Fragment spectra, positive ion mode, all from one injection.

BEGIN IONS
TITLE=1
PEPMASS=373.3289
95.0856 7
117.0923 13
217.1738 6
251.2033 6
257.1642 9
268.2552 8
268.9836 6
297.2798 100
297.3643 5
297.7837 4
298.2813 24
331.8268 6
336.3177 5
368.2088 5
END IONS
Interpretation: Tentative composition C22H45O4+. This scan alone may not settle the call. RT = 492 s.
Fragment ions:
- m/z 95.0856 C7H11+
- m/z 117.0923 C6H13O2+
- m/z 297.2798 C19H37O2+ (C3H8O2 lost)

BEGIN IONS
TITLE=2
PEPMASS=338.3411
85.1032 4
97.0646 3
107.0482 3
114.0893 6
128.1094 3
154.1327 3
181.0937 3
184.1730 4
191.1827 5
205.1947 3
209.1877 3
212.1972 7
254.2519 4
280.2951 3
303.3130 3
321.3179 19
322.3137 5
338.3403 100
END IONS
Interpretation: A weak lead: FA 22:1 amide, C22H43NO, [M+H]+. RT = 504 s

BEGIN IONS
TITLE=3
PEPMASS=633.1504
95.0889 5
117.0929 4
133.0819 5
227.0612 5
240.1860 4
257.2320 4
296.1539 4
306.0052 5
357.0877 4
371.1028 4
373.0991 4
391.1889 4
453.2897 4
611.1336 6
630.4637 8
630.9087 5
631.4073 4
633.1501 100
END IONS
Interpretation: Tentative composition C27H30NaO16+. This scan alone may not settle the call. RT = 490 s

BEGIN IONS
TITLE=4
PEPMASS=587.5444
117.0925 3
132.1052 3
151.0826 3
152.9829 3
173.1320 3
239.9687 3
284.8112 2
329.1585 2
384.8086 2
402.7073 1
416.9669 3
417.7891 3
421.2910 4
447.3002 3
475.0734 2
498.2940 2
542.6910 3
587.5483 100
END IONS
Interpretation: The ion is C36H72N2NaO2+. This ion alone may not settle the call. RT = 516 s

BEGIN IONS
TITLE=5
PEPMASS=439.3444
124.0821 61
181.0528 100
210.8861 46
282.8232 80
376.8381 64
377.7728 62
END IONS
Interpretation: Tentative composition C24H48NaO5+. This ion alone may not settle the call. RT = 496 s

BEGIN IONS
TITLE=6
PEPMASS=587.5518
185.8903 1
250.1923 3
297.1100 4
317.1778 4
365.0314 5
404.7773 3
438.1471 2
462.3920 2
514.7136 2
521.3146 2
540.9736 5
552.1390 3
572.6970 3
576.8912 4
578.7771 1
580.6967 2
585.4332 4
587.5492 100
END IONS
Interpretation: The ion is C36H72N2NaO2+. This ion alone may not settle the call. RT = 515 s

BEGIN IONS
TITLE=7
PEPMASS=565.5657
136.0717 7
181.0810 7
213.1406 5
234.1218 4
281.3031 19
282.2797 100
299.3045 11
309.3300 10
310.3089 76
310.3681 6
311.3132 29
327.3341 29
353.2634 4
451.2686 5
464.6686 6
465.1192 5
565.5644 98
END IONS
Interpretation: [M+H]+ of C36H72N2O2; probably N-[2-(hexadecanoylamino)ethyl]octadecanamide, CCCCCCCCCCCCCCCCCC(=O)NCCNC(=O)CCCCCCCCCCCCCCC or a near isomer. Class: Fatty Acyls. RT = 515 s.
Fragment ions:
- m/z 282.2797 C18H36NO+
- m/z 299.3045 C18H39N2O+
- m/z 309.3300 C20H41N2+
- m/z 310.3089 C20H40NO+
- m/z 327.3341 C20H43N2O+
- m/z 565.5644 precursor
Structure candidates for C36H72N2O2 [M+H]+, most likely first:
- N-[2-(hexadecanoylamino)ethyl]octadecanamide, CCCCCCCCCCCCCCCCCC(=O)NCCNC(=O)CCCCCCCCCCCCCCC 0.75
- none of these 0.25

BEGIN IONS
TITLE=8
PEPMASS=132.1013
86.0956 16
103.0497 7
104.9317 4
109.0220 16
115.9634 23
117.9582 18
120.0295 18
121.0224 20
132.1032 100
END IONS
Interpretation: Tentative composition C6H14NO2+. RT = 505 s

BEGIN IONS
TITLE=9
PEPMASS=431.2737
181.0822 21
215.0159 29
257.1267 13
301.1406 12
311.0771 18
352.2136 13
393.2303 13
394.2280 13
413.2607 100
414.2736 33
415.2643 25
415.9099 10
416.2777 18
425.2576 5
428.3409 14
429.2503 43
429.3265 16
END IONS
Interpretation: Tentative composition C24H40NaO5+. This scan alone may not settle the call. RT = 503 s

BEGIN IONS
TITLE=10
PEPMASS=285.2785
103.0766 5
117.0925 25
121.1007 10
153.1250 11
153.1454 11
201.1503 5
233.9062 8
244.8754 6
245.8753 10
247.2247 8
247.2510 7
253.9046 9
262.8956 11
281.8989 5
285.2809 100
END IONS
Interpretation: Tentative composition C18H37O2+. RT = 492 s

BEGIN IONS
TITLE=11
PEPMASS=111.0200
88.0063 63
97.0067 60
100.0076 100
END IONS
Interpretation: Tentative composition C2H8O3P+. This scan alone may not settle the call. RT = 499 s

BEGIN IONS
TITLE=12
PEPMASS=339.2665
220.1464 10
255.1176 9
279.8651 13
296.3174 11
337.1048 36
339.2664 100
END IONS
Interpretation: Tentative composition C22H36NaO+. This ion alone may not settle the call. RT = 496 s

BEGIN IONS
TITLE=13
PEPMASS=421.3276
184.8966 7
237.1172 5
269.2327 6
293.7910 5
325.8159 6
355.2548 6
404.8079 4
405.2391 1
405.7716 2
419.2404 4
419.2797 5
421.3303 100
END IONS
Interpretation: Tentative composition C24H46NaO4+. This ion alone may not settle the call. RT = 495 s

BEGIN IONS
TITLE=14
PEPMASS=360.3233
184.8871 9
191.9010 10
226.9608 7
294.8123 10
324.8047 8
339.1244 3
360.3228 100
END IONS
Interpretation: The ion is C22H43NNaO+. This ion alone may not settle the call. RT = 505 s

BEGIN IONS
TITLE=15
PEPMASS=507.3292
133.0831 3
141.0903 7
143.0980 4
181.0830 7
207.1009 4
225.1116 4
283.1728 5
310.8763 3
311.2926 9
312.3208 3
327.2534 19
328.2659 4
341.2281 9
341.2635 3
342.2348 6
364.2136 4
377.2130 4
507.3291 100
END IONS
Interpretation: Tentative composition C27H48NaO7+. This scan alone may not settle the call. RT = 478 s.
Fragment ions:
- m/z 181.0830 C8H14NaO3+
- m/z 283.1728 C12H27O7+
- m/z 311.2926 C20H39O2+
- m/z 341.2281 C17H34NaO5+
- m/z 341.2635 C18H38NaO4+
- m/z 507.3291 precursor

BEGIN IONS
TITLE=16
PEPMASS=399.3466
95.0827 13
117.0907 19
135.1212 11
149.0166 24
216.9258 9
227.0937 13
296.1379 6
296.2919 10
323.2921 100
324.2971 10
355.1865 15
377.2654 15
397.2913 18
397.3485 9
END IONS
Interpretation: Tentative composition C24H47O4+. RT = 499 s.
Fragment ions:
- m/z 117.0907 C6H13O2+
- m/z 323.2921 C21H39O2+ (C3H8O2 lost)
Structure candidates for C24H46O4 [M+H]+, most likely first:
- 1-(2-hydroxypropoxy)propan-2-yl (Z)-octadec-9-enoate, CCCCCCCCC=CCCCCCCCC(=O)OC(C)COCC(C)O 0.05
- 2-(2-methoxyethoxy)ethyl 8-(2-octylcyclopropyl)octanoate, CCCCCCCCC1CC1CCCCCCCC(=O)OCCOCCOC 0.05
- none of these 0.90

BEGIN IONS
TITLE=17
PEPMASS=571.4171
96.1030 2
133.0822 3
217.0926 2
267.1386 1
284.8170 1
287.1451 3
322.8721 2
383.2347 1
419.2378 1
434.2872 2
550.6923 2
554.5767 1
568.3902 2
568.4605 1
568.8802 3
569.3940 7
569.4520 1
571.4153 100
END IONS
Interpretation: The ion is C30H60NaO8+. This ion alone may not settle the call. RT = 492 s

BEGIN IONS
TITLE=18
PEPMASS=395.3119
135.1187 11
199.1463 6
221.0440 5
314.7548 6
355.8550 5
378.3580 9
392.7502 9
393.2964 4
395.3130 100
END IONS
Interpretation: Tentative composition C24H43O4+. This scan alone may not settle the call. RT = 485 s

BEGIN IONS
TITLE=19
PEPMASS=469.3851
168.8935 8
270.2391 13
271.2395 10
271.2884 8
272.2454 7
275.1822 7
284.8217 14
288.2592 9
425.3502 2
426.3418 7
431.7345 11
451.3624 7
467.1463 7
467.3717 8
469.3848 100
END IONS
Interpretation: Tentative composition C26H54NaO5+. This ion alone may not settle the call. RT = 515 s

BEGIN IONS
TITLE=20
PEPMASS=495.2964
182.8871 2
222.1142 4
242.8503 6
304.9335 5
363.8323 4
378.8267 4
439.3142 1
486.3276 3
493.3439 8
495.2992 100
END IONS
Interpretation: The ion is C29H45NaO3P+. This ion alone may not settle the call. RT = 504 s

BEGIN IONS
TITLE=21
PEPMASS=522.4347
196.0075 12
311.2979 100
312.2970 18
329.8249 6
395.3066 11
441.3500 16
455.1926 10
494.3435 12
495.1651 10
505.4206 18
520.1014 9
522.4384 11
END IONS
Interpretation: Tentative composition C28H60NO7+. This scan alone may not settle the call. RT = 493 s

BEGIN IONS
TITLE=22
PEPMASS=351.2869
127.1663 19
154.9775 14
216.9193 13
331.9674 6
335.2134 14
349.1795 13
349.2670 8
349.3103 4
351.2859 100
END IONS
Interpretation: Tentative composition C20H40NaO3+. This ion alone may not settle the call. RT = 487 s

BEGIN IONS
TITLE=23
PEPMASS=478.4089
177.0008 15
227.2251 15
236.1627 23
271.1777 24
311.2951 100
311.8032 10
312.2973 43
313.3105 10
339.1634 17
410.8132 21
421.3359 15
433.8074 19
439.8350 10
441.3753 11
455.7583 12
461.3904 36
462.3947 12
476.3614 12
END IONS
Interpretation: The ion is C26H56NO6+. This scan alone may not settle the call. Some main peaks are unassigned, so the spectrum may be mixed. RT = 494 s

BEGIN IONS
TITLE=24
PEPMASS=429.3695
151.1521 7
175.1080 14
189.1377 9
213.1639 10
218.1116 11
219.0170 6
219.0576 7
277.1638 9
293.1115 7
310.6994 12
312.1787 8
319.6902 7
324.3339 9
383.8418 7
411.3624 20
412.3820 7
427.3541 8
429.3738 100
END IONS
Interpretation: Tentative composition C29H49O2+. This scan alone may not settle the call. RT = 515 s

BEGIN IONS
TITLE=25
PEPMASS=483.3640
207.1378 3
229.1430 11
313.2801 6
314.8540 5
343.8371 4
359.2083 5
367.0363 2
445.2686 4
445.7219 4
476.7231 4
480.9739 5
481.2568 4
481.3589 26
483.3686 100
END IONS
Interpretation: The ion is C26H52NaO6+. This ion alone may not settle the call. RT = 495 s

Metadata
Organism or sample type: Homo sapiens
Mass spectrometer: maXis
This injection: method: C18 reverse phase, ESI positive, maXis; material: facial skin swab; extract: ethanol-water 1:1; clinical group: healthy
Project: Shiseido skin samples
Keywords: skin, beauty products
